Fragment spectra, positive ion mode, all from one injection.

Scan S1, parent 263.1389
{"peaks": [[70.065, 100, "C4H8N+"], [71.068, 5], [84.080, 4, "C5H10N+"], [86.096, 56, "C5H12N+"], [104.051, 12], [120.080, 27, "C8H10N+"], [124.111, 4], [129.101, 6, "C6H13N2O+"], [130.048, 4], [133.031, 21], [150.057, 18], [166.086, 5, "C9H12NO2+"], [169.133, 4], [263.138, 8, "C14H19N2O3+ (precursor)"]]}
What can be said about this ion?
Likely formula C14H18N2O3 ([M+H]+, ion C14H19N2O3+). Retention time: 1.0 min.

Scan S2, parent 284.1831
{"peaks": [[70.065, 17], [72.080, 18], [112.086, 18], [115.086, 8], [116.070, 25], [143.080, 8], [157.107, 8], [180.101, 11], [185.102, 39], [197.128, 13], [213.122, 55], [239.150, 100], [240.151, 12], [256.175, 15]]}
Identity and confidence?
Fragments with one fitting formula: 116.070 C5H10NO2+, 72.080 C4H10N+, 70.065 C4H8N+. No formula scored well. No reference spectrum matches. Retention time: 1.0 min.

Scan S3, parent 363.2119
{"peaks": [[120.081, 22, "C8H10N+"], [150.090, 44, "C9H12NO+"], [152.106, 17, "C9H14NO+"], [164.106, 22, "C10H14NO+"], [166.121, 14, "C10H16NO+"], [168.101, 26, "C9H14NO2+"], [182.117, 25, "C10H16NO2+"], [186.112, 81, "C9H16NO3+"], [200.127, 100, "C10H18NO3+"], [201.129, 11], [217.134, 14], [218.137, 18, "C10H20NO4+"], [227.084, 11, "C6H15N2O7+"], [309.180, 67, "C16H25N2O4+"]]}
What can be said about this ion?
Likely formula C16H30N2O7 ([M+H]+, ion C16H31N2O7+). Retention time: 1.1 min.

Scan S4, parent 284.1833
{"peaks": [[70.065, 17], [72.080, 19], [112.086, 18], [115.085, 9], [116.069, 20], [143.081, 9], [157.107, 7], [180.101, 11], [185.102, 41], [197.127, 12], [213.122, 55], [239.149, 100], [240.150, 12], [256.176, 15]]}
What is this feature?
Fragments with one fitting formula: 116.069 C5H10NO2+, 72.080 C4H10N+, 70.065 C4H8N+. No formula scored well. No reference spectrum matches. Retention time: 1.1 min.

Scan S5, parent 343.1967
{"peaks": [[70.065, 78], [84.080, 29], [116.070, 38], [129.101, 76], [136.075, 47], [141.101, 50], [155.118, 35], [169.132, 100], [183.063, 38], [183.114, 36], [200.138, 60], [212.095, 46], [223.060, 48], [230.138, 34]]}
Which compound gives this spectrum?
Fragments with one fitting formula: 155.118 C8H15N2O+, 116.070 C5H10NO2+, 84.080 C5H10N+, 70.065 C4H8N+. No formula scored well. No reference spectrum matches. Retention time: 1.1 min.

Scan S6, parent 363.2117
{"peaks": [[86.095, 13, "C5H12N+"], [120.080, 13, "C8H10N+"], [150.090, 40, "C9H12NO+"], [152.106, 17, "C9H14NO+"], [164.105, 13, "C10H14NO+"], [168.101, 20, "C9H14NO2+"], [182.117, 14, "C10H16NO2+"], [186.112, 84, "C9H16NO3+"], [200.127, 100, "C10H18NO3+"], [213.122, 15, "C10H17N2O3+"], [218.139, 21, "C10H20NO4+"], [239.148, 16, "C10H23O6+"], [307.164, 12], [309.180, 39, "C16H25N2O4+"]]}
What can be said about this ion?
Likely formula C16H30N2O7 ([M+H]+, ion C16H31N2O7+). Retention time: 1.1 min.

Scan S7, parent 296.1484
{"peaks": [[133.027, 17, "C8H5O2+"], [136.075, 7, "C8H10NO+"], [161.022, 27, "C9H5O3+"], [193.048, 34, "C10H9O4+"], [194.052, 3], [222.051, 5], [237.075, 100, "C12H13O5+"], [238.078, 11]]}
Which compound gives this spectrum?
[M]+ of C15H22NO5; best candidate, uncertain: COc1cc(C=CC(=O)OCC[N+](C)(C)C)cc(O)c1O. Class: Cinnamic acids and derivatives. Retention time: 1.1 min.
Structure candidates for C15H22NO5 [M]+, most likely first: 0.68 COc1cc(C=CC(=O)OCC[N+](C)(C)C)cc(O)c1O; 0.32 not listed

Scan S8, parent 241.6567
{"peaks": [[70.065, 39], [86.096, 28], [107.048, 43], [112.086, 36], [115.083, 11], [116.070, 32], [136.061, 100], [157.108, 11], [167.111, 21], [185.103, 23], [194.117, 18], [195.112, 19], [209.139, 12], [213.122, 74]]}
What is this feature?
No formula scored well. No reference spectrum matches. Retention time: 1.1 min.

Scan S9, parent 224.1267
{"peaks": [[104.106, 90, "C5H14NO+"], [105.109, 3], [119.048, 7, "C8H7O+"], [121.027, 100, "C7H5O2+"], [122.031, 6], [123.044, 4, "C7H7O2+"], [136.075, 18, "C8H10NO+"], [165.053, 96, "C9H9O3+"], [166.056, 5]]}
Best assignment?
Likely formula C12H18NO3 ([M]+, ion C12H18NO3+). Retention time: 1.2 min.
Structure candidates for C12H18NO3 [M]+, most likely first: 0.13 4-Hydroxybenzoylcholine, C[N+](C)(C)CCOC(=O)c1ccc(O)cc1; 0.87 not listed

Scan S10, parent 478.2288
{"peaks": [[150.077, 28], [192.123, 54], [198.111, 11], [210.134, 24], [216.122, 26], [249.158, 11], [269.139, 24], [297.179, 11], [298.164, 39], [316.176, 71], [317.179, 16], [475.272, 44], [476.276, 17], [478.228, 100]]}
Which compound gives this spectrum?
Precursor loses C6H10O5 to 316.176, C6H12O6 to 298.164. No formula scored well. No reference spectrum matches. Retention time: 1.3 min.

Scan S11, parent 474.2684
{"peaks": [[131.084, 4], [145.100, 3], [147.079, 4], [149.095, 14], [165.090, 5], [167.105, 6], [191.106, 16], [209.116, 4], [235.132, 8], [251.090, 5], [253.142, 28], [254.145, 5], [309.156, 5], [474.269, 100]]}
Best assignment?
Fragments with one fitting formula: 145.100 C11H13+, 131.084 C10H11+. No formula scored well. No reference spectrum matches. Retention time: 1.3 min.

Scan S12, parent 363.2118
{"peaks": [[150.090, 43, "C9H12NO+"], [152.106, 17, "C9H14NO+"], [168.101, 28, "C9H14NO2+"], [182.116, 7, "C10H16NO2+"], [186.111, 100, "C9H16NO3+"], [187.114, 9], [200.127, 15, "C10H18NO3+"], [204.122, 11, "C9H18NO4+"], [210.111, 5], [213.122, 5, "C10H17N2O3+"], [228.122, 6, "C11H18NO4+"], [241.153, 7, "C12H21N2O3+"], [309.180, 47, "C16H25N2O4+"], [310.182, 7]]}
What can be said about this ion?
Likely formula C16H30N2O7 ([M+H]+, ion C16H31N2O7+). Retention time: 1.3 min.

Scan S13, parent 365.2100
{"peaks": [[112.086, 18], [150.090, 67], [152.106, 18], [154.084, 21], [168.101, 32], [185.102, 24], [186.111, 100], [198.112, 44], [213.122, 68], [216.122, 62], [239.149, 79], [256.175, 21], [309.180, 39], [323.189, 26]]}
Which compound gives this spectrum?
No formula scored well. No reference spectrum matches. Retention time: 1.4 min.

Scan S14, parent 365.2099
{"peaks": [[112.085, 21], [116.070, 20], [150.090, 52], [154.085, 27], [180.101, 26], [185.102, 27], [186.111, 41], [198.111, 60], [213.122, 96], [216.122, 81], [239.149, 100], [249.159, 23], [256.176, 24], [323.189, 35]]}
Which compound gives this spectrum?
Fragments with one fitting formula: 116.070 C5H10NO2+. No formula scored well. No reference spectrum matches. Retention time: 1.4 min.

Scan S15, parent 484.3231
{"peaks": [[157.107, 9, "C6H13N4O+"], [169.132, 10, "C9H17N2O+"], [211.154, 39, "C10H19N4O+"], [214.106, 12], [228.181, 12, "C10H22N5O+"], [232.116, 14], [239.149, 17, "C11H19N4O2+"], [256.176, 8, "C11H22N5O2+"], [341.265, 14], [369.260, 9], [387.270, 12, "C17H35N6O4+"], [452.237, 16], [467.295, 9, "C22H39N6O5+"], [484.322, 100, "C22H42N7O5+ (precursor)"]]}
What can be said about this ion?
Best ion formula, uncertain: C22H42N7O5+. Retention time: 1.5 min.

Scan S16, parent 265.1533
{"peaks": [[72.081, 37, "C4H10N+"], [103.054, 5, "C8H7+"], [107.048, 3], [120.079, 100, "C8H10N+"], [121.083, 8], [131.049, 3], [149.058, 5, "C9H9O2+"], [166.085, 21, "C9H12NO2+"]]}
Which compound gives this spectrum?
Likely formula C14H20N2O3 ([M+H]+, ion C14H21N2O3+). Class: Carboxylic acids and derivatives. Retention time: 1.5 min.
Structure candidates for C14H20N2O3 [M+H]+, most likely first: 0.10 Valylphenylalanine, CC(C)C(N)C(=O)NC(Cc1ccccc1)C(=O)O; 0.90 not listed

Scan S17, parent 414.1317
{"peaks": [[76.021, 11, "C2H6NS+"], [107.048, 100, "C7H7O+"], [116.015, 9, "C4H6NOS+"], [130.031, 49, "C5H8NOS+"], [142.031, 7, "C6H8NOS+"], [144.009, 10], [162.021, 51, "C5H8NO3S+"], [179.047, 60], [187.106, 9, "C8H15N2O3+"], [225.068, 11, "C10H13N2O2S+"], [233.057, 20], [273.088, 10, "C11H17N2O4S+"], [291.100, 17, "C11H19N2O5S+"], [308.089, 12, "C10H18N3O6S+"]]}
Annotation?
Tentatively S-(4-Hydroxybenzyl)glutathione, NC(CCC(=O)NC(CSCc1ccc(O)cc1)C(=O)NCC(=O)O)C(=O)O or a related isomer (C17H23N3O7S, [M+H]+). Class: Carboxylic acids and derivatives. Retention time: 1.5 min.
Structure candidates for C17H23N3O7S [M+H]+, most likely first: 0.16 S-(4-Hydroxybenzyl)glutathione, NC(CCC(=O)NC(CSCc1ccc(O)cc1)C(=O)NCC(=O)O)C(=O)O; 0.03 NC(CCC(=O)NC(CSCc1ccccc1O)C(=O)NCC(=O)O)C(=O)O; 0.81 not listed

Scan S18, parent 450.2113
{"peaks": [[151.038, 19, "C8H7O3+"], [195.064, 100, "C10H11O4+"], [196.068, 12], [391.138, 5, "C20H23O8+"], [450.211, 3, "C23H32NO8+ (precursor)"]]}
What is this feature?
Likely formula C23H32NO8 ([M]+, ion C23H32NO8+). Class: Benzene and substituted derivatives. Retention time: 1.5 min.
Structure candidates for C23H32NO8 [M]+, most likely first: 0.20 COc1cc(C(O)C(CO)Oc2ccc(C(=O)OCC[N+](C)(C)C)cc2OC)ccc1O (in silico); 0.80 not listed

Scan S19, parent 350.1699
{"peaks": [[70.065, 51, "C4H8N+"], [110.070, 13, "C5H8N3+"], [116.068, 12], [120.079, 57, "C8H10N+"], [150.090, 13, "C9H12NO+"], [157.096, 100, "C7H13N2O2+"], [166.085, 80, "C9H12NO2+"], [185.092, 36, "C8H13N2O3+"], [186.110, 16, "C9H16NO3+"], [207.111, 22, "C11H15N2O2+"], [221.078, 11, "C12H13O4+"], [239.148, 17], [253.116, 56, "C12H17N2O4+"], [350.169, 16, "C17H24N3O5+ (precursor)"]]}
Best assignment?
Tentatively Pro-Ser-Phe, O=C(O)C(Cc1ccccc1)NC(=O)C(CO)NC(=O)C1CCCN1 or a related isomer (C17H23N3O5, [M+H]+). Retention time: 1.5 min.
Structure candidates for C17H23N3O5 [M+H]+, most likely first: 0.65 Pro-Ser-Phe, O=C(O)C(Cc1ccccc1)NC(=O)C(CO)NC(=O)C1CCCN1; 0.35 not listed

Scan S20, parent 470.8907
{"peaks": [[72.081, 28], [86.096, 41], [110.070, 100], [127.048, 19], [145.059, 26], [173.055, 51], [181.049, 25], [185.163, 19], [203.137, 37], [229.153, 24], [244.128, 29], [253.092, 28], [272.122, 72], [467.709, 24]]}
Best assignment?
Fragments with one fitting formula: 145.059 C5H9N2O3+, 86.096 C5H12N+, 72.081 C4H10N+. No formula scored well. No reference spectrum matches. Retention time: 1.6 min.

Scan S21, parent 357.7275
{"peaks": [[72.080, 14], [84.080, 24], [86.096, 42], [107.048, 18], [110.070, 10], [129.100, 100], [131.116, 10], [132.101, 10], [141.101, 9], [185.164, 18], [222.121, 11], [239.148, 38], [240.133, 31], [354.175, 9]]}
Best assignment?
Fragments with one fitting formula: 86.096 C5H12N+, 84.080 C5H10N+, 72.080 C4H10N+. No formula scored well. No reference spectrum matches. Retention time: 1.6 min.

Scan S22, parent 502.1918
{"peaks": [[121.027, 8, "C7H5O2+"], [136.060, 2], [148.060, 41], [149.063, 3], [202.107, 9], [203.110, 1], [220.118, 28], [221.120, 4], [382.171, 8], [383.174, 2], [502.192, 100, "C23H28N5O8+ (precursor)"]]}
Which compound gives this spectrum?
Best ion formula, uncertain: C23H28N5O8+. Retention time: 1.7 min.

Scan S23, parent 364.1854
{"peaks": [[70.065, 37, "C4H8N+"], [120.080, 31, "C8H10N+"], [166.085, 66, "C9H12NO2+"], [171.111, 100, "C8H15N2O2+"], [172.115, 7], [181.096, 8, "C9H13N2O2+"], [199.107, 30, "C9H15N2O3+"], [221.079, 9, "C12H13O4+"], [221.127, 14, "C12H17N2O2+"], [249.122, 12, "C13H17N2O3+"], [267.132, 59, "C13H19N2O4+"], [268.136, 8], [309.096, 16], [364.185, 9, "C18H26N3O5+ (precursor)"]]}
Annotation?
Tentatively Pro-Thr-Phe, CC(O)C(NC(=O)C1CCCN1)C(=O)NC(Cc1ccccc1)C(=O)O or a related isomer (C18H25N3O5, [M+H]+). Retention time: 1.7 min.
Structure candidates for C18H25N3O5 [M+H]+, most likely first: 0.36 Pro-Thr-Phe, CC(O)C(NC(=O)C1CCCN1)C(=O)NC(Cc1ccccc1)C(=O)O; 0.64 not listed

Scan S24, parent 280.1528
{"peaks": [[117.032, 5, "C8H5O+"], [145.027, 30, "C9H5O2+"], [146.031, 3], [149.058, 4, "C9H9O2+"], [177.053, 47, "C10H9O3+"], [178.057, 4], [206.056, 8], [221.079, 100, "C12H13O4+"], [222.083, 11]]}
Best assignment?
Tentatively Feruloylcholine, COc1cc(C=CC(=O)OCC[N+](C)(C)C)ccc1O or a related isomer (C15H22NO4, [M]+). Class: Cinnamic acids and derivatives. Retention time: 1.7 min.
Structure candidates for C15H22NO4 [M]+, most likely first: 0.45 Feruloylcholine, COc1cc(C=CC(=O)OCC[N+](C)(C)C)ccc1O; 0.05 COc1ccc(C=CC(=O)OCC[N+](C)(C)C)cc1O; 0.50 not listed

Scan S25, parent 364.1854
{"peaks": [[70.065, 45, "C4H8N+"], [74.060, 8, "C3H8NO+"], [120.079, 34, "C8H10N+"], [153.101, 7, "C8H13N2O+"], [166.085, 62, "C9H12NO2+"], [171.111, 100, "C8H15N2O2+"], [172.114, 8], [181.096, 7, "C9H13N2O2+"], [199.106, 26, "C9H15N2O3+"], [221.127, 13, "C12H17N2O2+"], [249.122, 12, "C13H17N2O3+"], [267.132, 56, "C13H19N2O4+"], [268.136, 7], [364.186, 10, "C18H26N3O5+ (precursor)"]]}
What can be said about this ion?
Tentatively Pro-Thr-Phe, CC(O)C(NC(=O)C1CCCN1)C(=O)NC(Cc1ccccc1)C(=O)O or a related isomer (C18H25N3O5, [M+H]+). Retention time: 1.7 min.
Structure candidates for C18H25N3O5 [M+H]+, most likely first: 0.36 Pro-Thr-Phe, CC(O)C(NC(=O)C1CCCN1)C(=O)NC(Cc1ccccc1)C(=O)O; 0.64 not listed

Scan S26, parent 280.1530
{"peaks": [[117.032, 5, "C8H5O+"], [145.027, 32, "C9H5O2+"], [149.058, 5, "C9H9O2+"], [177.053, 50, "C10H9O3+"], [178.057, 5], [206.056, 9], [221.079, 100, "C12H13O4+"], [222.083, 10]]}
What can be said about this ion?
Tentatively Feruloylcholine, COc1cc(C=CC(=O)OCC[N+](C)(C)C)ccc1O or a related isomer (C15H22NO4, [M]+). Class: Cinnamic acids and derivatives. Retention time: 1.7 min.
Structure candidates for C15H22NO4 [M]+, most likely first: 0.45 Feruloylcholine, COc1cc(C=CC(=O)OCC[N+](C)(C)C)ccc1O; 0.05 COc1ccc(C=CC(=O)OCC[N+](C)(C)C)cc1O; 0.50 not listed

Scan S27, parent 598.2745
{"peaks": [[172.143, 5, "C8H18N3O+"], [265.085, 22, "C17H13O3+"], [266.088, 4], [291.064, 6, "C18H11O4+"], [347.137, 3, "C21H19N2O3+"], [348.122, 22, "C21H18NO4+"], [349.125, 5], [419.196, 15], [420.199, 4], [436.222, 57, "C25H30N3O4+"], [437.225, 18], [581.248, 15, "C31H37N2O9+"], [582.251, 6], [598.274, 100, "C31H40N3O9+ (precursor)"]]}
What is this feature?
Tentatively O=C1C=Cc2ccc(OC3OC(CO)C(O)C(O)C3O)c(c2)Oc2ccc(cc2)C=CC(=O)NCCCNCCCCN1 or a related isomer (C31H39N3O9, [M+H]+). Class: Organooxygen compounds. Retention time: 1.7 min.
Structure candidates for C31H39N3O9 [M+H]+, most likely first: 0.28 O=C1C=Cc2ccc(OC3OC(CO)C(O)C(O)C3O)c(c2)Oc2ccc(cc2)C=CC(=O)NCCCNCCCCN1; 0.06 O=C1C=Cc2ccc(cc2)Oc2cc(ccc2OC2OC(CO)C(O)C(O)C2O)C=CC(=O)NCCCNCCCCN1 (in silico); 0.66 not listed

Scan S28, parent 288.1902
{"peaks": [[70.065, 24, "C4H8N+"], [72.080, 35, "C4H10N+"], [86.096, 100, "C5H12N+"], [107.048, 30, "C7H7O+"], [112.086, 18, "C5H10N3+"], [116.069, 66, "C5H10NO2+"], [129.101, 92, "C6H13N2O+"], [130.086, 21, "C6H12NO2+"], [143.117, 87, "C7H15N2O+"], [185.103, 31], [213.122, 28, "C10H17N2O3+"], [253.165, 64], [254.159, 14], [270.191, 15]]}
What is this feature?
Best ion formula, uncertain: C13H26N3O4+. Retention time: 1.7 min.
Structure candidates for C13H25N3O4 [M+H]+, most likely first: 0.15 Gly-Ile-Val, CCC(C)C(NC(=O)CN)C(=O)NC(C(=O)O)C(C)C; 0.05 Gly-Val-Leu, CC(C)CC(NC(=O)C(NC(=O)CN)C(C)C)C(=O)O; 0.05 Gly-Leu-Val, CC(C)CC(NC(=O)CN)C(=O)NC(C(=O)O)C(C)C; 0.04 Val-Gly-Ile, CCC(C)C(NC(=O)CNC(=O)C(N)C(C)C)C(=O)O; 0.71 not listed

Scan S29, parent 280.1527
{"peaks": [[117.032, 6, "C8H5O+"], [145.027, 37, "C9H5O2+"], [146.030, 3], [149.058, 5, "C9H9O2+"], [177.053, 54, "C10H9O3+"], [178.057, 5], [206.056, 10], [221.079, 100, "C12H13O4+"], [222.083, 10]]}
What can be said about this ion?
Tentatively Feruloylcholine, COc1cc(C=CC(=O)OCC[N+](C)(C)C)ccc1O or a related isomer (C15H22NO4, [M]+). Class: Cinnamic acids and derivatives. Retention time: 1.7 min.
Structure candidates for C15H22NO4 [M]+, most likely first: 0.45 Feruloylcholine, COc1cc(C=CC(=O)OCC[N+](C)(C)C)ccc1O; 0.05 COc1ccc(C=CC(=O)OCC[N+](C)(C)C)cc1O; 0.50 not listed

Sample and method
Source given for the study: food metagenome
Mass spectrometer: maXis
Preparation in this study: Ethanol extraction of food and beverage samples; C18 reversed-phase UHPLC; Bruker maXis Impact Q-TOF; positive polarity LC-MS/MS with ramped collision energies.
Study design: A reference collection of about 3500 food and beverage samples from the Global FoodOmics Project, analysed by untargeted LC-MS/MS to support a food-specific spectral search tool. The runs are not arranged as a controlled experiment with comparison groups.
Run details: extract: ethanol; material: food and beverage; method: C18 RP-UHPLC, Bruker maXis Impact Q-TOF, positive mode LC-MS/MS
Study: Global Foodomics dataset 3500
Keywords: food
